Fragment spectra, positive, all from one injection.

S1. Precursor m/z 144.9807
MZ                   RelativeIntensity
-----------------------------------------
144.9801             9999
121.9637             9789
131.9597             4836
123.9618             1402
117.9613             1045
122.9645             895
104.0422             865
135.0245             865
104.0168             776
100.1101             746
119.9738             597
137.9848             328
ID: Reads as inorganic or metal-containing ion. Eluted at 11.9 min.

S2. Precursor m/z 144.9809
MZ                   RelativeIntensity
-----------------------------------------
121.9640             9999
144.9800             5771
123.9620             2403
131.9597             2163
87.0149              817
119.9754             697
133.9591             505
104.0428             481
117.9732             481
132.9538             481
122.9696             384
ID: Reads as inorganic or metal-containing ion. Eluted at 11.9 min.

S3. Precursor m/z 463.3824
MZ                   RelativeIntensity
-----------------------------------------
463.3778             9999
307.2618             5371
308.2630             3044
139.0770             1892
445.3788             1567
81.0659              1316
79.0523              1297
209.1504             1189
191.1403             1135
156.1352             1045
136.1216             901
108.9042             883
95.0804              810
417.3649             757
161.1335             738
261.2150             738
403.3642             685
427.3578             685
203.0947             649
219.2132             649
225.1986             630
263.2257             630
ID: Precursor loses 2 H2O to 427.3578. Eluted at 12.0 min.

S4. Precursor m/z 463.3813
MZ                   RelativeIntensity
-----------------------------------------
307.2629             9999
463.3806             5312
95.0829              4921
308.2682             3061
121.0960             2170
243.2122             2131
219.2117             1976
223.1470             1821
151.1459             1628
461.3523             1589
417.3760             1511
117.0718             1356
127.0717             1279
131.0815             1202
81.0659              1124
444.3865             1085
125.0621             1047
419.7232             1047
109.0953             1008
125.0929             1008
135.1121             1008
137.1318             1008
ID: Precursor loses CH2O2 to 417.3760. Low-mass fragments fit 137.1318 C10H17+, 121.0960 C4H13N2O2+. Eluted at 12.0 min.

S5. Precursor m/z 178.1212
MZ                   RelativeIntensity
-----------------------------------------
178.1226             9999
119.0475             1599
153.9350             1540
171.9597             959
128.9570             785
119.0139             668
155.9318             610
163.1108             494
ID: Ion formula C11H16NO+; adduct and structure open. This scan alone may not settle the call. Eluted at 12.0 min.

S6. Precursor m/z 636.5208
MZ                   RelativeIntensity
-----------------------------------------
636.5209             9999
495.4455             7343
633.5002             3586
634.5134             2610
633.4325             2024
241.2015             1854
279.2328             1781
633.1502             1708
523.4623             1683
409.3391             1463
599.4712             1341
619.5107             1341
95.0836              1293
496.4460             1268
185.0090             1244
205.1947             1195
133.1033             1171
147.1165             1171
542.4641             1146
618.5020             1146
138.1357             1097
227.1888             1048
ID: Low-mass fragments fit 147.1165 C11H15+. Eluted at 12.0 min.

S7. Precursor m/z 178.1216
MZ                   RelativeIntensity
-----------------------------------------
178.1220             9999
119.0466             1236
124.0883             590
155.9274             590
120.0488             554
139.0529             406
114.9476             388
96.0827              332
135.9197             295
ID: Ion formula C11H16NO+; adduct and structure open. This scan alone may not settle the call. Eluted at 12.0 min.

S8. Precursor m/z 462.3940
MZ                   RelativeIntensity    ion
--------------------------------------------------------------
307.2616             9999                 C20H35O2+
308.2670             2619
261.2187             1534                 C18H29O+
121.0973             1467
177.1672             1332
197.1538             993                  C12H21O2+
173.1310             970                  C13H17+
123.1126             925
148.1223             880
157.1198             880
93.0682              857
147.1158             835                  C11H15+
460.3228             812
136.1171             767
137.1344             745
179.1159             745
186.8997             745
219.2077             745
355.1643             745
162.1336             722
146.9301             700
162.1181             700
ID: Best ion formula, uncertain: C29H52NO3+. Eluted at 12.0 min.

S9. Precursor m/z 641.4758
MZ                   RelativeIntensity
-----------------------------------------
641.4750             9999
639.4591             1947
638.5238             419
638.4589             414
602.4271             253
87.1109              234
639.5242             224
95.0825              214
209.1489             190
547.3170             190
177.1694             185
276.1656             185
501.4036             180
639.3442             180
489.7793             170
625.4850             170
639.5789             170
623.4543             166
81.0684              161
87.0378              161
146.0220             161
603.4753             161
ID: Best ion formula, uncertain: C40H65O6+. Eluted at 12.0 min.

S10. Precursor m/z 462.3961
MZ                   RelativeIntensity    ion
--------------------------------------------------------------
307.2606             9999                 C20H35O2+
308.2652             1784
243.2147             1312
460.7845             1290
149.1301             1225
109.1012             1161                 C8H13+
95.0837              1053
163.1443             968
151.1488             946
261.2135             925
307.1397             925
177.1592             817
369.7361             796
219.2058             731
160.1359             710
165.1076             710
163.1113             688                  C11H15O+
238.0140             688
135.1215             645
236.9879             645
145.0986             602
154.1271             602
ID: Best ion formula, uncertain: C29H52NO3+. This scan alone may not settle the call. Eluted at 12.1 min.

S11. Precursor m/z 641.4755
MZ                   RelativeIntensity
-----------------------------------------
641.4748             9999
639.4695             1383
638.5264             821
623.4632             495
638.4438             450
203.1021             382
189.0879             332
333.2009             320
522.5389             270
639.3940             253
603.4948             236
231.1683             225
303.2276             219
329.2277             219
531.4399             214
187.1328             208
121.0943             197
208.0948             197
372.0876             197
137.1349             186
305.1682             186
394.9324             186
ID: Best ion formula, uncertain: C40H65O6+. This scan alone may not settle the call. Eluted at 12.1 min.

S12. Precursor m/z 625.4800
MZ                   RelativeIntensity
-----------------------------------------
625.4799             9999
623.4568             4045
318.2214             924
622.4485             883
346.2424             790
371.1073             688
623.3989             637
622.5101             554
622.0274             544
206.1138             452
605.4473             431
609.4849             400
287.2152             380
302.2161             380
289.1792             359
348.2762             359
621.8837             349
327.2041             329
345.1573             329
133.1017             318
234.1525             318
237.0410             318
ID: Best ion formula, uncertain: C40H65O5+. This scan alone may not settle the call. Eluted at 12.1 min.

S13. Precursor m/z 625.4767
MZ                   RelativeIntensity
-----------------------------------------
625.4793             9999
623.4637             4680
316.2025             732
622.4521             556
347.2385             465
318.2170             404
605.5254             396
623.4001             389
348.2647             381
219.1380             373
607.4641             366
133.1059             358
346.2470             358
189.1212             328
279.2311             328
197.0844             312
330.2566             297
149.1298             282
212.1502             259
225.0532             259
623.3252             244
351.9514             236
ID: Best ion formula, uncertain: C38H66NaO5+. This ion alone may not settle the call. Eluted at 12.1 min.

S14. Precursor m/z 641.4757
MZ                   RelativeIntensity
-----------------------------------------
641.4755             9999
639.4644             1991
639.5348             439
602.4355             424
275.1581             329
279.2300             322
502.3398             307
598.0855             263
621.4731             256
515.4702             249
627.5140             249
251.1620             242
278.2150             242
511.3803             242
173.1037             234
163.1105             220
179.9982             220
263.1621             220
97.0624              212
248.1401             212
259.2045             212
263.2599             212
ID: Best ion formula, uncertain: C40H65O6+. This scan alone may not settle the call. Eluted at 12.1 min.

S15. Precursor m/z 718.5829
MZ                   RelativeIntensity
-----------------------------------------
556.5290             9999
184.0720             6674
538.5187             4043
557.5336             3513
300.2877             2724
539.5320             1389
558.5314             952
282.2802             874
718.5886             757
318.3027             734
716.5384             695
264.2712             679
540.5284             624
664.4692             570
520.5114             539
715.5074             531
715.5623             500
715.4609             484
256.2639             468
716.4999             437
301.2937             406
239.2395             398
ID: Precursor loses C6H10O5 to 556.5290, C6H12O6 to 538.5187. Eluted at 12.1 min.

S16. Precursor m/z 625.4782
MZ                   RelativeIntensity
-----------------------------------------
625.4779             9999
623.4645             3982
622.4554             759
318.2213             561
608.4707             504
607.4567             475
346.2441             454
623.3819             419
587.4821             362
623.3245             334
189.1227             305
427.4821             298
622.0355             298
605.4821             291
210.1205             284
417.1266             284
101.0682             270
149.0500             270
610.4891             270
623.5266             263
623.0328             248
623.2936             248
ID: Best ion formula, uncertain: C40H65O5+. This scan alone may not settle the call. Eluted at 12.1 min.

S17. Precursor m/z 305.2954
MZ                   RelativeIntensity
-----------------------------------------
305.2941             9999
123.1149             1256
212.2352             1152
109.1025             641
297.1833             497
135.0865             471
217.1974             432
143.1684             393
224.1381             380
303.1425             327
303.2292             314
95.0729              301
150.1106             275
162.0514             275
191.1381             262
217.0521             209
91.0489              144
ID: Best ion formula, uncertain: C20H37N2+. Eluted at 12.1 min.

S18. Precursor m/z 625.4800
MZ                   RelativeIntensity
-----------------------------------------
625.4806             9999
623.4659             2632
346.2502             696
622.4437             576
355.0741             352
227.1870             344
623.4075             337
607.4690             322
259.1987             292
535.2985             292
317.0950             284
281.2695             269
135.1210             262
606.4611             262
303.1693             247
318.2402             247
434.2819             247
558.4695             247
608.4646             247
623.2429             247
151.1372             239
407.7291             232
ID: Best ion formula, uncertain: C40H65O5+. This scan alone may not settle the call. Eluted at 12.1 min.

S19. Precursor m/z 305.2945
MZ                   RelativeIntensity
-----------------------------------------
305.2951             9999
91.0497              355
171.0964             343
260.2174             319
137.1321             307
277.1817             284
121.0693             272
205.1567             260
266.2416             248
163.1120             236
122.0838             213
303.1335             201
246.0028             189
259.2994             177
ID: Best ion formula, uncertain: C20H37N2+. This scan alone may not settle the call. Eluted at 12.1 min.

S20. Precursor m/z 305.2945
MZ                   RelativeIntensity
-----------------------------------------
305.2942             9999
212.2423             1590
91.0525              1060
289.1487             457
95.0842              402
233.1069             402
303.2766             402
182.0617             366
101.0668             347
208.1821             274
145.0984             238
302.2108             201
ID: Best ion formula, uncertain: C20H37N2+. This scan alone may not settle the call. Eluted at 12.1 min.

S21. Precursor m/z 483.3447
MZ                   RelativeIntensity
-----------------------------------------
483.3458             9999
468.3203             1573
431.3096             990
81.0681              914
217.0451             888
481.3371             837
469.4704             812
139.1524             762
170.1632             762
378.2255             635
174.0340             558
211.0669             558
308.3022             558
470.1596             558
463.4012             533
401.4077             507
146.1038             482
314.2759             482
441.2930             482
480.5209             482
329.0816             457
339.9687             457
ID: Best ion formula, uncertain: C31H47O4+. This scan alone may not settle the call. Eluted at 12.2 min.

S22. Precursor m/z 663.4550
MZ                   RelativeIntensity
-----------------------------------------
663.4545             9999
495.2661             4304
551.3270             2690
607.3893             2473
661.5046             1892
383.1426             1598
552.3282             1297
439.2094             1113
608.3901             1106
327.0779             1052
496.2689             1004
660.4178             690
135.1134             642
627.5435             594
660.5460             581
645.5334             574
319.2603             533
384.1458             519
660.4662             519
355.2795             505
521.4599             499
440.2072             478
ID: [M+H]+ of C42H63O4P; best candidate, uncertain: Tris(2,4-di-tert-butylphenyl)phosphate, CC(C)(C)c1ccc(OP(=O)(Oc2ccc(C(C)(C)C)cc2C(C)(C)C)Oc2ccc(C(C)(C)C)cc2C(C)(C)C)c(C(C)(C)C)c1. Eluted at 12.2 min.

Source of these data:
Sample origin: Mus musculus
Acquired on: maXis
Preparation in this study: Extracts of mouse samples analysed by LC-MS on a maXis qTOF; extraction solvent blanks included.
Genotype: Iga knockout
Model: MUP-uPA
Project: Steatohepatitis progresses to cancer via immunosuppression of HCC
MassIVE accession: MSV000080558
